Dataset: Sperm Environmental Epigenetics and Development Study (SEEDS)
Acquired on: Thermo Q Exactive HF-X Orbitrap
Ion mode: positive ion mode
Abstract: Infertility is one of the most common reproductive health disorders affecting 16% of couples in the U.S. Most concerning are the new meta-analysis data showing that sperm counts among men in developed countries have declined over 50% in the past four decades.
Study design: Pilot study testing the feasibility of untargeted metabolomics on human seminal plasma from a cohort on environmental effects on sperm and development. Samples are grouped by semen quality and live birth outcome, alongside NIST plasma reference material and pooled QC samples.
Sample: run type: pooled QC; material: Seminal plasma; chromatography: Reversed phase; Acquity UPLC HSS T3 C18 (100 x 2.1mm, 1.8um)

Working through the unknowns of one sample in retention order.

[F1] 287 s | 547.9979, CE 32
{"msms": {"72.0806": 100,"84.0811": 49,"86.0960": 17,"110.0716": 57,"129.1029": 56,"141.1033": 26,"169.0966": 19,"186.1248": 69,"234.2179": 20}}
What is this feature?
Low-mass fragments fit 129.1029 C6H13N2O+, 110.0716 C5H8N3+, 86.0960 C5H12N+, 84.0811 C5H10N+, 72.0806 C4H10N+. Commonly read as 110.0716 (histidine immonium), 86.0960 (leucine or isoleucine immonium), 84.0811 (lysine or pipecolate immonium), though other structures fit. No formula scored well. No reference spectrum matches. The spectrum may be mixed.

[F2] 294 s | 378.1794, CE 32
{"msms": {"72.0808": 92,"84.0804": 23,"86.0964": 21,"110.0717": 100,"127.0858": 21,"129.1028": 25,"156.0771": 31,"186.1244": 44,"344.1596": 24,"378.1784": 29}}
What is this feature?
Low-mass fragments fit 156.0771 C6H10N3O2+, 129.1028 C6H13N2O+, 110.0717 C5H8N3+, 86.0964 C5H12N+, 84.0804 C5H10N+, 72.0808 C4H10N+. Commonly read as 110.0717 (histidine immonium), 86.0964 (leucine or isoleucine immonium), 84.0804 (lysine or pipecolate immonium), though other structures fit. No formula scored well. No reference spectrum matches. The spectrum may be mixed.

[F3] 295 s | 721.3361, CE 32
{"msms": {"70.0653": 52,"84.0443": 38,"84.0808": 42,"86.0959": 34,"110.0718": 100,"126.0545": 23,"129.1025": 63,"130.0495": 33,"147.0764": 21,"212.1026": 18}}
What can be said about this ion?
Low-mass fragments fit 147.0764 C5H11N2O3+, 130.0495 C5H8NO3+, 129.1025 C6H13N2O+, 86.0959 C5H12N+, 84.0808 C5H10N+, 84.0443 C4H6NO+, 70.0653 C4H8N+. Commonly read as 86.0959 (leucine or isoleucine immonium), 84.0808 (lysine or pipecolate immonium), 84.0443 (glutamate or glutamine fragment), though other structures fit. No formula scored well. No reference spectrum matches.

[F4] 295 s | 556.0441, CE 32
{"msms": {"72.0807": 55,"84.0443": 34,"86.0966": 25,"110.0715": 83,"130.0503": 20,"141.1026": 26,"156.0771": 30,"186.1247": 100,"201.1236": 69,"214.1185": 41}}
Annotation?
Low-mass fragments fit 156.0771 C6H10N3O2+, 141.1026 C7H13N2O+, 130.0503 C5H8NO3+, 110.0715 C5H8N3+, 86.0966 C5H12N+, 84.0443 C4H6NO+, 72.0807 C4H10N+. Commonly read as 110.0715 (histidine immonium), 86.0966 (leucine or isoleucine immonium), 84.0443 (glutamate or glutamine fragment), though other structures fit. No formula scored well. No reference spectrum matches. The spectrum may be mixed.

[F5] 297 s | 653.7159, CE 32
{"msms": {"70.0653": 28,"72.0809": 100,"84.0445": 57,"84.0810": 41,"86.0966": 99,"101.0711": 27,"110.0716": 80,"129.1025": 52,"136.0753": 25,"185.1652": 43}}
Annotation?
Low-mass fragments fit 129.1025 C6H13N2O+, 110.0716 C5H8N3+, 101.0711 C4H9N2O+, 86.0966 C5H12N+, 84.0810 C5H10N+, 84.0445 C4H6NO+, 72.0809 C4H10N+, 70.0653 C4H8N+. Commonly read as 110.0716 (histidine immonium), 86.0966 (leucine or isoleucine immonium), 84.0810 (lysine or pipecolate immonium), though other structures fit. No formula scored well. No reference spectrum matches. The spectrum may be mixed.

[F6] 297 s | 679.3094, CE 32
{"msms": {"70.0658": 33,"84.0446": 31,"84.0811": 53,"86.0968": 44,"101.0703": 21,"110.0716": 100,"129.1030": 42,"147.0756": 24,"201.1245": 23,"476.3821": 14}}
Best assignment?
Low-mass fragments fit 129.1030 C6H13N2O+, 110.0716 C5H8N3+, 86.0968 C5H12N+, 84.0811 C5H10N+, 84.0446 C4H6NO+. Commonly read as 110.0716 (histidine immonium), 86.0968 (leucine or isoleucine immonium), 84.0811 (lysine or pipecolate immonium), though other structures fit. No formula scored well. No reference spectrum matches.

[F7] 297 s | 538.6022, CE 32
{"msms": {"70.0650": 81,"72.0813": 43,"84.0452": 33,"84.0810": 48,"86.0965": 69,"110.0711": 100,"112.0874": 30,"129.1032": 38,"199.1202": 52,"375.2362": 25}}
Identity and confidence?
Low-mass fragments fit 110.0711 C5H8N3+, 86.0965 C5H12N+, 84.0810 C5H10N+, 72.0813 C4H10N+, 70.0650 C4H8N+. Commonly read as 110.0711 (histidine immonium), 86.0965 (leucine or isoleucine immonium), 84.0810 (lysine or pipecolate immonium), though other structures fit. Ranked ion formulas (unconfirmed): C35H76N3+ (51% of fragment height). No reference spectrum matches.

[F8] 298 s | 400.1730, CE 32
{"msms": {"72.0808": [13, "C4H10N+"],"86.0965": [15, "C5H12N+"],"104.1071": [77, "C5H14NO+"],"110.0718": 16,"184.0736": [100, "C5H15NO4P+"],"368.0572": 8,"369.0565": 13,"382.1641": [7, "C15H29NO8P+ loss of H2O"],"387.0685": 7,"400.1732": [42, "precursor"]}}
Identity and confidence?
Tentatively the lipid LPC 7:1;O2 (C15H30NO9P, [M+H]+). The spectrum may be mixed.

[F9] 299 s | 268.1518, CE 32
{"msms": {"58.0653": [12, "C3H8N+"],"72.0446": [17, "C3H6NO+"],"84.0446": [11, "C4H6NO+"],"84.0809": [35, "C5H10N+"],"98.0966": [14, "C6H12N+"],"112.1123": [27, "C7H14N+"],"128.1129": 33,"129.1385": 14,"209.0787": [100, "C9H14NaO4+ loss of C3H9N"],"268.1494": [15, "precursor"]}}
Best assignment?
C12H23NNaO4+; most likely C12H23NO4 as [M+Na]+. No structure assigned. A better scan would help confirm this.

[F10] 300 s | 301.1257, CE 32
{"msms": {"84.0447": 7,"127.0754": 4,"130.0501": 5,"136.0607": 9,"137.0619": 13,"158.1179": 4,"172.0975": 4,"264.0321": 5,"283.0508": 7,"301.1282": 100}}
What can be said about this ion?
Low-mass fragments fit 158.1179 C8H16NO2+, 130.0501 C5H8NO3+, 127.0754 C7H11O2+, 84.0447 C4H6NO+. Commonly read as 84.0447 (glutamate or glutamine fragment), though other structures fit. No formula scored well. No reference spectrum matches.

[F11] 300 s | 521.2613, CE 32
{"msms": {"70.0654": [55, "C4H8N+"],"72.0808": [49, "C4H10N+"],"84.0442": [34, "C4H6NO+"],"84.0804": [44, "C5H10N+"],"86.0964": [53, "C5H12N+"],"110.0721": [100, "C5H8N3+"],"116.0710": [26, "C5H10NO2+"],"129.1026": [40, "C6H13N2O+"],"136.0756": [27, "C8H10NO+"],"229.1535": 32}}
Best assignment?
Ion formula C25H37N4O8+; adduct and structure open. A better scan would help confirm this.

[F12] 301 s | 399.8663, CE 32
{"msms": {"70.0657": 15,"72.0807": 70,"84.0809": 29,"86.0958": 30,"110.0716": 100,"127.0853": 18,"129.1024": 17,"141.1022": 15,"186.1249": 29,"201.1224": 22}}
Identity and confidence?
Low-mass fragments fit 141.1022 C7H13N2O+, 129.1024 C6H13N2O+, 110.0716 C5H8N3+, 84.0809 C5H10N+, 72.0807 C4H10N+, 70.0657 C4H8N+. Commonly read as 110.0716 (histidine immonium), 84.0809 (lysine or pipecolate immonium), 70.0657 (proline immonium), though other structures fit. No formula scored well. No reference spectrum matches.

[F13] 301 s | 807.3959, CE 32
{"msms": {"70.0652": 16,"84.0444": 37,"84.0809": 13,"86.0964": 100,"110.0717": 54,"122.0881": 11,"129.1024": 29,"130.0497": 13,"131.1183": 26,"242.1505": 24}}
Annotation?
Low-mass fragments fit 131.1183 C6H15N2O+, 130.0497 C5H8NO3+, 129.1024 C6H13N2O+, 110.0717 C5H8N3+, 86.0964 C5H12N+, 84.0809 C5H10N+, 84.0444 C4H6NO+, 70.0652 C4H8N+. Commonly read as 110.0717 (histidine immonium), 86.0964 (leucine or isoleucine immonium), 84.0444 (glutamate or glutamine fragment), though other structures fit. No formula scored well. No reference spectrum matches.

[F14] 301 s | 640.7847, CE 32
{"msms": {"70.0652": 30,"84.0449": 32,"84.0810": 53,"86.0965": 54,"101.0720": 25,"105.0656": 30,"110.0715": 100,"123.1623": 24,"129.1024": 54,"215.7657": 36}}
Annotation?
Low-mass fragments fit 129.1024 C6H13N2O+, 110.0715 C5H8N3+, 105.0656 C3H9N2O2+, 86.0965 C5H12N+, 84.0810 C5H10N+, 84.0449 C4H6NO+, 70.0652 C4H8N+. Commonly read as 110.0715 (histidine immonium), 86.0965 (leucine or isoleucine immonium), 84.0810 (lysine or pipecolate immonium), though other structures fit. No formula scored well. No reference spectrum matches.

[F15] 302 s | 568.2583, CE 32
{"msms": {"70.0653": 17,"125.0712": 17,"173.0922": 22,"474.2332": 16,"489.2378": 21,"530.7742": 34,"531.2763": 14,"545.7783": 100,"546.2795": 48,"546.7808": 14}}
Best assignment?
Low-mass fragments fit 173.0922 C7H13N2O3+, 125.0712 C6H9N2O+, 70.0653 C4H8N+. Commonly read as 70.0653 (proline immonium), though other structures fit. No formula scored well. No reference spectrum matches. The spectrum may be mixed.
